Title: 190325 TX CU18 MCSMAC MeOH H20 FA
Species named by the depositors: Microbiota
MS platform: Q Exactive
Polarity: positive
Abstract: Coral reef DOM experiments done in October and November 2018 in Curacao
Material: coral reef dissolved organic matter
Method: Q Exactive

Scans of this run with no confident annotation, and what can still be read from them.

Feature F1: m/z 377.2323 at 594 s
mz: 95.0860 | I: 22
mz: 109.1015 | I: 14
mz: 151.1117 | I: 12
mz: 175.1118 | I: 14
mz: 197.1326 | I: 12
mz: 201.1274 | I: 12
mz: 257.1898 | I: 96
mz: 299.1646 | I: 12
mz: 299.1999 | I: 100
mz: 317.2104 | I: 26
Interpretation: C22H33O5+; most likely C22H32O5 as [M+H]+. No structure assigned. (p = 0.84).
Peak formulas, by exact mass: 95.0860: C7H11+ | 109.1015: C8H13+ | 151.1117: C10H15O+ | 175.1118: C12H15O+ | 197.1326: C15H17+ | 201.1274: C14H17O+ | 257.1898: C18H25O+ | 299.1646: C19H23O3+ loss of C3H10O2

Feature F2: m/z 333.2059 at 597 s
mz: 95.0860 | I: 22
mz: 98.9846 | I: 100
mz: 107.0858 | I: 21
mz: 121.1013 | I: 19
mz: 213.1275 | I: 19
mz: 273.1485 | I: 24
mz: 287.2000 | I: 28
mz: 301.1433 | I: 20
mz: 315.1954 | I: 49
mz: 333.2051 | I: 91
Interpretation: Composition C20H29O4+; not identified further. (p = 1.00).
Peak formulas, by exact mass: 95.0860: C7H11+ | 107.0858: C8H11+ | 121.1013: C9H13+ | 213.1275: C15H17O+ | 273.1485: C17H21O3+ loss of C3H8O | 315.1954: C20H27O3+ loss of H2O | 333.2051: C20H29O4+ (precursor)

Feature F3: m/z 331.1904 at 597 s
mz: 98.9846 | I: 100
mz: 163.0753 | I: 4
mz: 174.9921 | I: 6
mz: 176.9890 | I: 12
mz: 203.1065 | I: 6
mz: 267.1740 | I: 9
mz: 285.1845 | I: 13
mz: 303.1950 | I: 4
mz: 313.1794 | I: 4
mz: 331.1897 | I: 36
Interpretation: Composition C20H27O4+; not identified further. Some main peaks are unassigned, so the spectrum may be mixed.

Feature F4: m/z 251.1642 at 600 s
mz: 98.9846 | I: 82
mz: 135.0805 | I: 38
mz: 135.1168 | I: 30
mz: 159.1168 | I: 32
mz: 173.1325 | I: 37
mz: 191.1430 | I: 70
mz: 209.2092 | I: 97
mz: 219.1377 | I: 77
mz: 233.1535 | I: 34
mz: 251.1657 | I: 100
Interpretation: C15H23O3+; most likely C15H22O3 as [M+H]+. No structure assigned. (p = 0.86).
Peak formulas, by exact mass: 135.0805: C9H11O+ | 135.1168: C10H15+ | 159.1168: C12H15+ loss of C3H8O3 | 173.1325: C13H17+ loss of C2H6O3 | 191.1430: C13H19O+ loss of C2H4O2 | 219.1377: C14H19O2+ loss of CH4O | 233.1535: C15H21O2+ loss of H2O | 251.1657: C15H23O3+ (precursor)

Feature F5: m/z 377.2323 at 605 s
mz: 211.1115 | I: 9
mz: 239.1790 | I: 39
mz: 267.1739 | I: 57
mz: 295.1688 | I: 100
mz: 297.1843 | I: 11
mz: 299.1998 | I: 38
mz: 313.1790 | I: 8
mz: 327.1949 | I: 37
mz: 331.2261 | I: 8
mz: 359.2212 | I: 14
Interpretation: C22H33O5+; most likely C22H32O5 as [M+H]+. No structure assigned.

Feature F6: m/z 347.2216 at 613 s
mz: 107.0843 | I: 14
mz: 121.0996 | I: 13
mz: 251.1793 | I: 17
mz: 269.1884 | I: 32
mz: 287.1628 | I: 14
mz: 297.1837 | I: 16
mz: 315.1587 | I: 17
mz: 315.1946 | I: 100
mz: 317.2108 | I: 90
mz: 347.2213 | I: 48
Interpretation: Composition C21H31O4+; not identified further. A better scan would help confirm this.

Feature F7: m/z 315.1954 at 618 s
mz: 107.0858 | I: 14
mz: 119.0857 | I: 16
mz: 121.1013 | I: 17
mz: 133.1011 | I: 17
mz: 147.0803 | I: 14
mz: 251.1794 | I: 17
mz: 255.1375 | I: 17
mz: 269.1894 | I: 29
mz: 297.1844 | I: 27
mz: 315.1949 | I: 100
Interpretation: Composition C20H27O3+; not identified further. (p = 0.99).
Peak formulas, by exact mass: 107.0858: C8H11+ | 119.0857: C9H11+ | 121.1013: C9H13+ | 133.1011: C10H13+ | 147.0803: C10H11O+ | 251.1794: C19H23+ loss of CH2O2 + H2O | 315.1949: C20H27O3+ (precursor)

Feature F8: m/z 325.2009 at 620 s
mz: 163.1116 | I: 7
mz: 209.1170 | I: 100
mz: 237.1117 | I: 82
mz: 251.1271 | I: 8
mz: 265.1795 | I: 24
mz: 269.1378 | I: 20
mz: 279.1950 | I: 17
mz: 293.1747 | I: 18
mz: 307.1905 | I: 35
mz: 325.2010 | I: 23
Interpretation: C18H29O5+; most likely C18H28O5 as [M+H]+. No structure assigned. (p = 0.88).
Peak formulas, by exact mass: 163.1116: C11H15O+ | 209.1170: C12H17O3+ | 237.1117: C13H17O4+ loss of C5H12O | 265.1795: C16H25O3+ loss of C2H4O2 | 293.1747: C17H25O4+ loss of CH4O | 307.1905: C18H27O4+ loss of H2O | 325.2010: C18H29O5+ (precursor)

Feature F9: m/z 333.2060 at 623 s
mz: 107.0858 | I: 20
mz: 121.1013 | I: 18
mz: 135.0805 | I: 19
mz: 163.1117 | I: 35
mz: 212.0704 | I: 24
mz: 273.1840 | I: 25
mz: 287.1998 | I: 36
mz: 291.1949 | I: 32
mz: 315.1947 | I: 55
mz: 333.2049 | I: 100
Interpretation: Composition C20H29O4+; not identified further. (p = 1.00).
Peak formulas, by exact mass: 107.0858: C8H11+ | 121.1013: C9H13+ | 135.0805: C9H11O+ | 163.1117: C11H15O+ | 333.2049: C20H29O4+ (precursor)

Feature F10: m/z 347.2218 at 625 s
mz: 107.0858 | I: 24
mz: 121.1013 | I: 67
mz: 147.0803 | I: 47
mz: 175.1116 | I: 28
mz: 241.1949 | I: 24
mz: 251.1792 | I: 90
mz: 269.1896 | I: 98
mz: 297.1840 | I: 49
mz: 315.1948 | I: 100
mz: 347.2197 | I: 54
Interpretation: Low-mass fragments fit 147.0803 C10H11O+, 121.1013 C9H13+, 107.0858 C8H11+. No confident formula. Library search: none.

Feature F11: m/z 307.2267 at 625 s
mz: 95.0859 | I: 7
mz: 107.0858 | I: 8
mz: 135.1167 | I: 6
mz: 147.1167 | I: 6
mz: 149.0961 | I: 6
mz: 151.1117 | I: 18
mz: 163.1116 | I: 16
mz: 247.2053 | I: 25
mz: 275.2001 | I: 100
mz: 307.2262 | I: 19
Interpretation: C19H31O3+; most likely C19H30O3 as [M+H]+. No structure assigned.

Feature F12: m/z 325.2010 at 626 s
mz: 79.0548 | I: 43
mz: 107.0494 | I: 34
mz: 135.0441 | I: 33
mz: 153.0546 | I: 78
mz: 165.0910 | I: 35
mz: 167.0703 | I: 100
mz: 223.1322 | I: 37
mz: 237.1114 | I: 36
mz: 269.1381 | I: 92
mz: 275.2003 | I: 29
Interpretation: C18H29O5+; most likely C18H28O5 as [M+H]+. No structure assigned. (p = 0.88).
Peak formulas, by exact mass: 79.0548: C6H7+ | 107.0494: C7H7O+ | 135.0441: C8H7O2+ | 153.0546: C8H9O3+ | 165.0910: C10H13O2+ | 167.0703: C9H11O3+ | 269.1381: C14H21O5+ loss of C4H8

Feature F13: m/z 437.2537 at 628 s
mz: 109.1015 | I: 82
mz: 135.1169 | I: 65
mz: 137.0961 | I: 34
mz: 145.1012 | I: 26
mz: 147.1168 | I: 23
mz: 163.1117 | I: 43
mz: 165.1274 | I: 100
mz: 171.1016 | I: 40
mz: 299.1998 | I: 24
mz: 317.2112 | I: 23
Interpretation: C24H37O7+; most likely C24H36O7 as [M+H]+. No structure assigned. (p = 0.71).
Peak formulas, by exact mass: 109.1015: C8H13+ | 135.1169: C10H15+ | 137.0961: C9H13O+ | 145.1012: C11H13+ | 147.1168: C11H15+ | 163.1117: C11H15O+ | 165.1274: C11H17O+ | 171.1016: C9H15O3+ | 317.2112: C20H29O3+

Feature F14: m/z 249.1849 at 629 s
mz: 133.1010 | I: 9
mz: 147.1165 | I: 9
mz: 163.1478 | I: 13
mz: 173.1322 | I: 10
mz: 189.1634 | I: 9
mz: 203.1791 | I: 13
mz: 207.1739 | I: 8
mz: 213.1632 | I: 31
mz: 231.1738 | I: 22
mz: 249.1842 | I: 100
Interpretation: C16H25O2+; most likely C16H24O2 as [M+H]+. No structure assigned. (p = 0.77).
Peak formulas, by exact mass: 133.1010: C10H13+ | 147.1165: C11H15+ | 163.1478: C12H19+ loss of C4H6O2 | 173.1322: C13H17+ loss of C3H8O2 | 189.1634: C14H21+ loss of C2H4O2 | 203.1791: C15H23+ loss of CH2O2 | 207.1739: C14H23O+ loss of C2H2O | 249.1842: C16H25O2+ (precursor)

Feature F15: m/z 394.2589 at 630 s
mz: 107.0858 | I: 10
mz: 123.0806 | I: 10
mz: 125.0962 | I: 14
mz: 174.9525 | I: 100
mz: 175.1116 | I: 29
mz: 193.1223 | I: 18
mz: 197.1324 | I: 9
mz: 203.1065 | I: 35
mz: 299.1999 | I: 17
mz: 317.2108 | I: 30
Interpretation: C22H36NO5+; most likely C22H32O5 as [M+NH4]+. No structure assigned.

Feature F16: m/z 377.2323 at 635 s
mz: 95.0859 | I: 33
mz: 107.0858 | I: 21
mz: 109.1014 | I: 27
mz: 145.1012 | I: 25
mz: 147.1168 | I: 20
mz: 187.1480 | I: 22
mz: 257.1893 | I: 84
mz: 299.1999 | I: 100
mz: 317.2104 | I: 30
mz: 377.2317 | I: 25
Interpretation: C22H33O5+; most likely C22H32O5 as [M+H]+. No structure assigned. (p = 0.82).
Peak formulas, by exact mass: 95.0859: C7H11+ | 107.0858: C8H11+ | 109.1014: C8H13+ | 145.1012: C11H13+ | 147.1168: C11H15+ | 187.1480: C14H19+ | 377.2317: C22H33O5+ (precursor)

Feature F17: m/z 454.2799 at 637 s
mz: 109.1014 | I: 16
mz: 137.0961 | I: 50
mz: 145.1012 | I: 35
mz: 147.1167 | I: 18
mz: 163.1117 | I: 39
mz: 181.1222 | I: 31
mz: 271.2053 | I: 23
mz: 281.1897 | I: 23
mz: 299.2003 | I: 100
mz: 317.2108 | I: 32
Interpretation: C24H40NO7+; most likely C24H36O7 as [M+NH4]+. No structure assigned. (p = 0.96).
Peak formulas, by exact mass: 109.1014: C8H13+ | 137.0961: C9H13O+ | 145.1012: C11H13+ | 147.1167: C11H15+ | 163.1117: C11H15O+ | 181.1222: C11H17O2+ | 271.2053: C19H27O+

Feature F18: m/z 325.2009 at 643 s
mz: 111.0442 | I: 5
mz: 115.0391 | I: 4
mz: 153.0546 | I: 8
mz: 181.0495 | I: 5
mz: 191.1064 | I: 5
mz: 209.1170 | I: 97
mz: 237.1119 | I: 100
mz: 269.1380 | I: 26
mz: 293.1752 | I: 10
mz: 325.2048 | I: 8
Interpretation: C18H29O5+; most likely C18H28O5 as [M+H]+. No structure assigned. (p = 0.82).
Peak formulas, by exact mass: 111.0442: C6H7O2+ | 153.0546: C8H9O3+ | 181.0495: C9H9O4+ | 191.1064: C12H15O2+ | 209.1170: C12H17O3+ | 237.1119: C13H17O4+ loss of C5H12O | 269.1380: C14H21O5+ loss of C4H8 | 293.1752: C17H25O4+ loss of CH4O | 325.2048: C18H29O5+ (precursor)

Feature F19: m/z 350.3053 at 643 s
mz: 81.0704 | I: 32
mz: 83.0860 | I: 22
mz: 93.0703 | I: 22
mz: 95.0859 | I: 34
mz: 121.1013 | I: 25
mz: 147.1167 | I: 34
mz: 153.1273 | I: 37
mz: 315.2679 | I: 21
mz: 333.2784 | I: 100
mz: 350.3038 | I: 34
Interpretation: Composition C22H40NO2+; not identified further. (p = 1.00).
Peak formulas, by exact mass: 81.0704: C6H9+ | 83.0860: C6H11+ | 93.0703: C7H9+ | 95.0859: C7H11+ | 121.1013: C9H13+ | 147.1167: C11H15+ | 153.1273: C10H17O+ | 350.3038: C22H40NO2+ (precursor)

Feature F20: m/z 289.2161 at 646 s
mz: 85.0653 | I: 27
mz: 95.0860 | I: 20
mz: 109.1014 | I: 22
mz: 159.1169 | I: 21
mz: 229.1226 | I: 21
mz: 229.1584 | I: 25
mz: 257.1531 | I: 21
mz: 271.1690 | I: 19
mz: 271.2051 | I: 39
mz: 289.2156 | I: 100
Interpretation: Composition C19H29O2+; not identified further. (p = 1.00).
Peak formulas, by exact mass: 85.0653: C5H9O+ | 95.0860: C7H11+ | 109.1014: C8H13+ | 159.1169: C12H15+ | 229.1584: C16H21O+ loss of C3H8O | 289.2156: C19H29O2+ (precursor)

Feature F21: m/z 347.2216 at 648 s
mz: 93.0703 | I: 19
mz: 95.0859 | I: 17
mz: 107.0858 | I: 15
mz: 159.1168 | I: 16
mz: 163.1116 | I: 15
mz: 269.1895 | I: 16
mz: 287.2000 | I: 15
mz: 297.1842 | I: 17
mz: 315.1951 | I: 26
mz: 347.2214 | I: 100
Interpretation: Composition C21H31O4+; not identified further. (p = 1.00).
Peak formulas, by exact mass: 93.0703: C7H9+ | 95.0859: C7H11+ | 107.0858: C8H11+ | 159.1168: C12H15+ | 163.1116: C11H15O+ | 347.2214: C21H31O4+ (precursor)

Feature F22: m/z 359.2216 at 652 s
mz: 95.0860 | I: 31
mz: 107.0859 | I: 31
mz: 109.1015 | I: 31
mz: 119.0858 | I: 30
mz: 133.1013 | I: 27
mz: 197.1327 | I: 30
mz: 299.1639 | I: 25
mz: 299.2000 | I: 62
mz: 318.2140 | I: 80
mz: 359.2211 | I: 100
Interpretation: Composition C22H31O4+; not identified further. (p = 1.00).
Peak formulas, by exact mass: 95.0860: C7H11+ | 107.0859: C8H11+ | 109.1015: C8H13+ | 119.0858: C9H11+ | 133.1013: C10H13+ | 197.1327: C15H17+ | 299.1639: C19H23O3+ loss of C3H8O | 359.2211: C22H31O4+ (precursor)

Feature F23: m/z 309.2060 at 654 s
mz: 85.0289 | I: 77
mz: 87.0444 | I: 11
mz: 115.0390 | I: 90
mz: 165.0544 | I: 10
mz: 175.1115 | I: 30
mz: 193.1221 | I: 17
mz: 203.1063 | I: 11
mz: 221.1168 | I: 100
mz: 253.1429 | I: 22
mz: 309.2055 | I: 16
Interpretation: C18H29O4+; most likely C18H28O4 as [M+H]+. No structure assigned. (p = 0.84).
Peak formulas, by exact mass: 85.0289: C4H5O2+ | 87.0444: C4H7O2+ | 115.0390: C5H7O3+ | 165.0544: C9H9O3+ | 175.1115: C12H15O+ | 193.1221: C12H17O2+ | 221.1168: C13H17O3+ loss of C5H12O | 309.2055: C18H29O4+ (precursor)

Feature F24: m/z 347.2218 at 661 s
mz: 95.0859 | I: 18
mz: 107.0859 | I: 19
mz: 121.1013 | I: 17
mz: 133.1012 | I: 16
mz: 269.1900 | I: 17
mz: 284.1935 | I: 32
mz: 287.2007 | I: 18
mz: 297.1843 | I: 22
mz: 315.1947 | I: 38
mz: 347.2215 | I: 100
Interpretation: Composition C21H31O4+; not identified further. (p = 0.99).
Peak formulas, by exact mass: 95.0859: C7H11+ | 107.0859: C8H11+ | 121.1013: C9H13+ | 133.1012: C10H13+ | 269.1900: C19H25O+ loss of C2H6O3 | 287.2007: C19H27O2+ loss of C2H4O2 | 347.2215: C21H31O4+ (precursor)

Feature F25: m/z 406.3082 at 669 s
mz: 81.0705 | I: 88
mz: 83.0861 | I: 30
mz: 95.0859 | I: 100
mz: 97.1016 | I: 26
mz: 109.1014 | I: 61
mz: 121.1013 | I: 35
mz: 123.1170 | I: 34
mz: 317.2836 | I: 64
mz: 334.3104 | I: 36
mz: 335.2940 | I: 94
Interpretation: Low-mass fragments fit 123.1170 C9H15+, 121.1013 C9H13+, 109.1014 C8H13+, 97.1016 C7H13+, 95.0859 C7H11+, 83.0861 C6H11+, 81.0705 C6H9+. No confident formula. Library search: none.

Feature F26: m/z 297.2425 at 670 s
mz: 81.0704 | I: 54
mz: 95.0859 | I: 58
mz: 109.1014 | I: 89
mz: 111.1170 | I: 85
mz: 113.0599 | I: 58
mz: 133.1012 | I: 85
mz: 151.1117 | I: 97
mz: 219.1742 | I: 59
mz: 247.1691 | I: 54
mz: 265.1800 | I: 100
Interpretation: Tentative composition C18H33O3+. (p = 0.85).
Peak formulas, by exact mass: 81.0704: C6H9+ | 95.0859: C7H11+ | 109.1014: C8H13+ | 111.1170: C8H15+ | 113.0599: C6H9O2+ | 133.1012: C10H13+ | 151.1117: C10H15O+ | 219.1742: C15H23O+ loss of C3H10O2
Possible structures for C18H32O3 [M+H]+ (probability): CC(C=CCC(C)CCCC(C)(C)O)=CC(=O)OC(C)C 0.04 | CCOC(=O)C=C(C)C=CCC(C)CCC(OC)C(C)C 0.03 | other 0.93

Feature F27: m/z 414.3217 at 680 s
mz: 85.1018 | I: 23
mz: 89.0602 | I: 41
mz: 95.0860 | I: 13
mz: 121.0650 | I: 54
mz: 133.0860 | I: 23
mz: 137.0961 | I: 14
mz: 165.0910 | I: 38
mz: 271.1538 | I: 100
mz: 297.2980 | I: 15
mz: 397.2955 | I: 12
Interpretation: C23H44NO5+; most likely C23H40O5 as [M+NH4]+. No structure assigned. (p = 0.96).
Peak formulas, by exact mass: 85.1018: C6H13+ | 95.0860: C7H11+ | 121.0650: C8H9O+ | 137.0961: C9H13O+ | 165.0910: C10H13O2+ | 271.1538: C14H23O5+ | 397.2955: C23H41O5+ loss of NH3
Possible structures for C23H40O5 [M+NH4]+ (probability): CCCCCCC(C)(C)c1ccc(OCCOCCOCCOCCO)cc1 0.30 | other 0.70

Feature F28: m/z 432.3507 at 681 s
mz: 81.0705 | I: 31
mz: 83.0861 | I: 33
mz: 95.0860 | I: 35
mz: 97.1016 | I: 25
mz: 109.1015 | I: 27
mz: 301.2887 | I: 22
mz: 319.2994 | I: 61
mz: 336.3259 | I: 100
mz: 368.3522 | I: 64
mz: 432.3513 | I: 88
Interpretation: Tentative composition C24H50NO3S+. (p = 0.76).
Peak formulas, by exact mass: 81.0705: C6H9+ | 83.0861: C6H11+ | 95.0860: C7H11+ | 97.1016: C7H13+ | 109.1015: C8H13+ | 319.2994: C22H39O+ | 336.3259: C22H42NO+ loss of C2H8O2S | 368.3522: C23H46NO2+ loss of CH4OS | 432.3513: C24H50NO3S+ (precursor)

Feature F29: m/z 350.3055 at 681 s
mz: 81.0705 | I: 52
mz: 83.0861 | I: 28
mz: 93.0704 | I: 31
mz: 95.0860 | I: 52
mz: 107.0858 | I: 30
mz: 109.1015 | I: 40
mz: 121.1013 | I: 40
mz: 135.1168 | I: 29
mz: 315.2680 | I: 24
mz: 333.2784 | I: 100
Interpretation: Composition C22H40NO2+; not identified further. (p = 1.00).
Peak formulas, by exact mass: 81.0705: C6H9+ | 83.0861: C6H11+ | 93.0704: C7H9+ | 95.0860: C7H11+ | 107.0858: C8H11+ | 109.1015: C8H13+ | 121.1013: C9H13+ | 135.1168: C10H15+

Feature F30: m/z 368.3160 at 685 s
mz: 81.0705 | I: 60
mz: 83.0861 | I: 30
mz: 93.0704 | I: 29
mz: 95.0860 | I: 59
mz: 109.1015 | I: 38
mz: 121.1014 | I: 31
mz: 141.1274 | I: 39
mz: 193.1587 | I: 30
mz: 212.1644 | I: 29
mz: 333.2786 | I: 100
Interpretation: Tentatively the lipid FA 20:1 amide of glycine (C22H41NO3, [M+H]+). (p = 0.54).
Peak formulas, by exact mass: 81.0705: C6H9+ | 83.0861: C6H11+ | 93.0704: C7H9+ | 95.0860: C7H11+ | 109.1015: C8H13+ | 121.1014: C9H13+ | 141.1274: C9H17O+ | 193.1587: C13H21O+ | 212.1644: C12H22NO2+ | 333.2786: C22H37O2+ loss of H2O + NH3

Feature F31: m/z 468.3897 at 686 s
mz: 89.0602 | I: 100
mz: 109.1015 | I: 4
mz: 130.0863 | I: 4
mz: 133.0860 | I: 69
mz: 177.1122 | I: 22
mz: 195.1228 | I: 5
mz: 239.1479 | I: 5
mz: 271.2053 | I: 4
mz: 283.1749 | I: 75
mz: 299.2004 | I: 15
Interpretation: C24H54NO7+; most likely C24H50O7 as [M+NH4]+. No structure assigned. Likely class: Organooxygen compounds. (p = 0.82).
Peak formulas, by exact mass: 109.1015: C8H13+ | 195.1228: C8H19O5+ | 283.1749: C12H27O7+
Possible structures for C24H50O7 [M+NH4]+ (probability): Hexaethylene glycol monododecyl ether, CCCCCCCCCCCCOCCOCCOCCOCCOCCOCCO 0.27 | CCCCCCCCCCC(C)OCCOCCOCCOCCOCCOCCO (in silico) 0.05 | other 0.68

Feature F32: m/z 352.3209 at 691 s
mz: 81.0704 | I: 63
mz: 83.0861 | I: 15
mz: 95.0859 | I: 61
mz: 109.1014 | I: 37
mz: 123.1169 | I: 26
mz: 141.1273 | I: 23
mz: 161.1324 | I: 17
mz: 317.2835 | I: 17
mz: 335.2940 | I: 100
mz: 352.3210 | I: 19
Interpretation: Composition C22H42NO2+; not identified further. (p = 1.00).
Peak formulas, by exact mass: 81.0704: C6H9+ | 83.0861: C6H11+ | 95.0859: C7H11+ | 109.1014: C8H13+ | 123.1169: C9H15+ | 141.1273: C9H17O+ | 161.1324: C12H17+ | 352.3210: C22H42NO2+ (precursor)

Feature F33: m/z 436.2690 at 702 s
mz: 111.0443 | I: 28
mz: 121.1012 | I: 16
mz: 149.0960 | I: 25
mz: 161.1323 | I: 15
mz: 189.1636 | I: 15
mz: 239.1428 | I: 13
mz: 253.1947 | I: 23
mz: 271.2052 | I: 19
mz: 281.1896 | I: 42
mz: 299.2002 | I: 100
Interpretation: C24H38NO6+; most likely C24H34O6 as [M+NH4]+. No structure assigned. (p = 0.99).
Peak formulas, by exact mass: 111.0443: C6H7O2+ | 121.1012: C9H13+ | 149.0960: C10H13O+ | 161.1323: C12H17+ | 189.1636: C14H21+ | 239.1428: C17H19O+ | 253.1947: C19H25+

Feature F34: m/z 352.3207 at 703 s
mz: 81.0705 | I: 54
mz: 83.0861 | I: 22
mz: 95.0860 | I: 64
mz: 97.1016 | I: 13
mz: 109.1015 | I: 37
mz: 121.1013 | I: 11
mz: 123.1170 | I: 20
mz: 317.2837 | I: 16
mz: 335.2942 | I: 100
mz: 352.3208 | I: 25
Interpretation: Composition C22H42NO2+; not identified further. (p = 1.00).
Peak formulas, by exact mass: 81.0705: C6H9+ | 83.0861: C6H11+ | 95.0860: C7H11+ | 97.1016: C7H13+ | 109.1015: C8H13+ | 121.1013: C9H13+ | 123.1170: C9H15+ | 317.2837: C22H37O+ loss of H2O + NH3 | 352.3208: C22H42NO2+ (precursor)
